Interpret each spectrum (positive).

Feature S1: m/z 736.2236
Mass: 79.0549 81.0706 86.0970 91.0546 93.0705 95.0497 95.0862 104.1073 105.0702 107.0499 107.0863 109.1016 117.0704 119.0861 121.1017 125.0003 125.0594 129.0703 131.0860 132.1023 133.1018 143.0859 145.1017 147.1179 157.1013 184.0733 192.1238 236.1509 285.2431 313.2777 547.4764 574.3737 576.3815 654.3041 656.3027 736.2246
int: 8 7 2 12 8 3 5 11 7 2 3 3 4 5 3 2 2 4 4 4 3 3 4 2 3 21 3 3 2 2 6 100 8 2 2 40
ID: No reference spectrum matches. Formula: undetermined. Fragments with one fitting formula: 105.0702 C8H9+, 104.1073 C5H14NO+, 93.0705 C7H9+, 91.0546 C7H7+, 81.0706 C6H9+, 79.0549 C6H7+. It comes off at 627 s.

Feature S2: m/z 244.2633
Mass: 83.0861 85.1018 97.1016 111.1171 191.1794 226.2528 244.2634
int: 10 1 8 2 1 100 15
ion: [C6H11+] - [C7H13+] - - [C15H32N+ (loss of H2O)] [C15H34NO+ precursor]
ID: A weak lead: SPB 15:0;O, C15H33NO, [M+H]+. Confidence 0.59. It comes off at 578 s.

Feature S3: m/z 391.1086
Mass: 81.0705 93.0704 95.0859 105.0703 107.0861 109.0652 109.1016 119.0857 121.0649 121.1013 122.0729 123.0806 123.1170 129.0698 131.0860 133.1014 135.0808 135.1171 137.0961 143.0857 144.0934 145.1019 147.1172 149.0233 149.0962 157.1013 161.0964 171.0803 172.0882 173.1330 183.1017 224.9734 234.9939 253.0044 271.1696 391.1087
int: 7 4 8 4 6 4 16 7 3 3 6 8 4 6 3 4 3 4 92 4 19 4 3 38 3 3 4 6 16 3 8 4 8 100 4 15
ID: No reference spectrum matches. Formula: undetermined. Fragments with one fitting formula: 149.0233 C8H5O3+, 137.0961 C9H13O+, 129.0698 C10H9+, 123.0806 C8H11O+, 119.0857 C9H11+, 109.1016 C8H13+, 107.0861 C8H11+, 95.0859 C7H11+, 81.0705 C6H9+. Often a marker: 149.0233 (phthalate); isomers are possible. It comes off at 630 s.

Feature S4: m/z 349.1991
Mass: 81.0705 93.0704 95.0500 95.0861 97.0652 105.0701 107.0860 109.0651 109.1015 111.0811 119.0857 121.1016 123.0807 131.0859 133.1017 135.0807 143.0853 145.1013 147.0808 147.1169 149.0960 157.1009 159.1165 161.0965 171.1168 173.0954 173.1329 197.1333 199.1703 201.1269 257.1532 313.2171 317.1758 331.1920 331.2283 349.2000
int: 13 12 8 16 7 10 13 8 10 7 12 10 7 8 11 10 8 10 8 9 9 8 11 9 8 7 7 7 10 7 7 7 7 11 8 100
ion: [C6H9+] [C7H9+] [C6H7O+] [C7H11+] [C6H9O+] [C8H9+] [C8H11+] [C7H9O+] [C8H13+] [C7H11O+] [C9H11+] - [C8H11O+] [C10H11+] - [C9H11O+] [C11H11+] - [C10H11O+] [C11H15+] [C10H13O+] [C12H13+] [C12H15+] [C11H13O+] [C13H15+] - [C13H17+] [C15H17+] [C12H23O2+] [C14H17O+] [C17H21O2+ (loss of C3H8O3)] - [C19H25O4+ (loss of CH4O)] [C20H27O4+ (loss of H2O)] - [C20H29O5+ precursor]
ID: Likely formula C20H28O5 ([M+H]+, ion C20H29O5+). Confidence 0.75. It comes off at 599 s.

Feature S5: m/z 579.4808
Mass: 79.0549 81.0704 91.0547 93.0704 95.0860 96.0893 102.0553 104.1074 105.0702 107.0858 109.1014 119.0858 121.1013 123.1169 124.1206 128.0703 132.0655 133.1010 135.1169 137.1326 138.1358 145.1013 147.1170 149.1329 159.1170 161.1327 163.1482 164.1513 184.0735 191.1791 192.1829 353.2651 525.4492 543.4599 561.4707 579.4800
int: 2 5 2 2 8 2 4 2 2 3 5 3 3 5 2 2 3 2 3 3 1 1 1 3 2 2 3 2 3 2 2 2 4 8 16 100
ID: Likely formula C35H63NO5 ([M+H]+, ion C35H64NO5+). The selected precursor is its M+1 isotope peak. Confidence 0.82. It comes off at 625 s.

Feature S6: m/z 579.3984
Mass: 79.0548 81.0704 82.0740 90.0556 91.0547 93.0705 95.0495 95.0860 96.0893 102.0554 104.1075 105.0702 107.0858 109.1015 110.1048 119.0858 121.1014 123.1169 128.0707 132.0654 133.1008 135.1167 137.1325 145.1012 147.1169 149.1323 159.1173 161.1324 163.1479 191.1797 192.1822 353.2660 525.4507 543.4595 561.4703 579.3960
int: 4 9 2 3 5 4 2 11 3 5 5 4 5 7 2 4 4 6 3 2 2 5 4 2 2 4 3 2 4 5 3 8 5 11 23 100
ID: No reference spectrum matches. Formula: undetermined. Fragments with one fitting formula: 161.1324 C12H17+, 159.1173 C12H15+, 147.1169 C11H15+, 137.1325 C10H17+, 135.1167 C10H15+, 132.0654 C5H10NO3+, 128.0707 C6H10NO2+, 123.1169 C9H15+, 119.0858 C9H11+, 109.1015 C8H13+, 107.0858 C8H11+, 105.0702 C8H9+, 104.1075 C5H14NO+, 102.0554 C4H8NO2+, 95.0860 C7H11+, 95.0495 C6H7O+, 93.0705 C7H9+, 91.0547 C7H7+, 90.0556 C3H8NO2+, 81.0704 C6H9+, 79.0548 C6H7+. Often a marker: 104.1075 (choline), 91.0547 (benzyl or tropylium); isomers are possible. It comes off at 622 s.

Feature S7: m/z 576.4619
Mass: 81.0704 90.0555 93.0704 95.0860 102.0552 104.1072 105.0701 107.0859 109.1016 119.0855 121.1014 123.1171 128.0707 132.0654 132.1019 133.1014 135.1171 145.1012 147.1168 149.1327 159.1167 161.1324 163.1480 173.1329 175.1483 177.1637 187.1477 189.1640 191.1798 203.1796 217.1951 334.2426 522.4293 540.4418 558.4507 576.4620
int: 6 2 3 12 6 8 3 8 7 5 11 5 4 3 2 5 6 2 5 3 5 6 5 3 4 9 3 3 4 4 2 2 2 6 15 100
ion: [C6H9+] [C3H8NO2+] [C7H9+] [C7H11+] [C4H8NO2+] [C5H14NO+] [C8H9+] [C8H11+] [C8H13+] [C9H11+] - [C9H15+] [C6H10NO2+] [C5H10NO3+] [C6H14NO2+] - [C10H15+] - [C11H15+] [C11H17+] [C12H15+] [C12H17+] [C12H19+] [C13H17+] [C13H19+] [C13H21+] [C14H19+] [C14H21+] [C14H23+] [C15H23+] [C16H25+] - [C32H58O5+•] [C35H58NO3+ (loss of 2 H2O)] - [C35H62NO5+ precursor]
ID: Likely formula C35H61NO5 ([M+H]+, ion C35H62NO5+). Confidence 0.90. It comes off at 602 s.

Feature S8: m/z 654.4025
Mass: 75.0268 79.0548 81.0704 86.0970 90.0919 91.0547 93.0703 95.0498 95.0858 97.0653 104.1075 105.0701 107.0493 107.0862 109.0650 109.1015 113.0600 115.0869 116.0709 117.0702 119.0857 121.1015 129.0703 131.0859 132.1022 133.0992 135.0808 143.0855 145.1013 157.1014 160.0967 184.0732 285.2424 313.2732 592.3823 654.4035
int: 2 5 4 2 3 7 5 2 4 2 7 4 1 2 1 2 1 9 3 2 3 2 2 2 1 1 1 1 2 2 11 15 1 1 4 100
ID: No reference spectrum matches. Formula: undetermined. Fragments with one fitting formula: 157.1014 C12H13+, 143.0855 C11H11+, 135.0808 C9H11O+, 132.1022 C6H14NO2+, 131.0859 C10H11+, 129.0703 C10H9+, 119.0857 C9H11+, 117.0702 C9H9+, 116.0709 C5H10NO2+, 115.0869 C5H11N2O+, 113.0600 C6H9O2+, 109.1015 C8H13+, 109.0650 C7H9O+, 107.0862 C8H11+, 107.0493 C7H7O+, 105.0701 C8H9+, 104.1075 C5H14NO+, 97.0653 C6H9O+, 95.0858 C7H11+, 95.0498 C6H7O+, 93.0703 C7H9+, 91.0547 C7H7+, 90.0919 C4H12NO+, 86.0970 C5H12N+, 81.0704 C6H9+, 79.0548 C6H7+. Often a marker: 104.1075 (choline), 91.0547 (benzyl or tropylium); isomers are possible. It comes off at 620 s.

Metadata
Source given for the study: environmental samples
MS platform: Q Exactive
Preparation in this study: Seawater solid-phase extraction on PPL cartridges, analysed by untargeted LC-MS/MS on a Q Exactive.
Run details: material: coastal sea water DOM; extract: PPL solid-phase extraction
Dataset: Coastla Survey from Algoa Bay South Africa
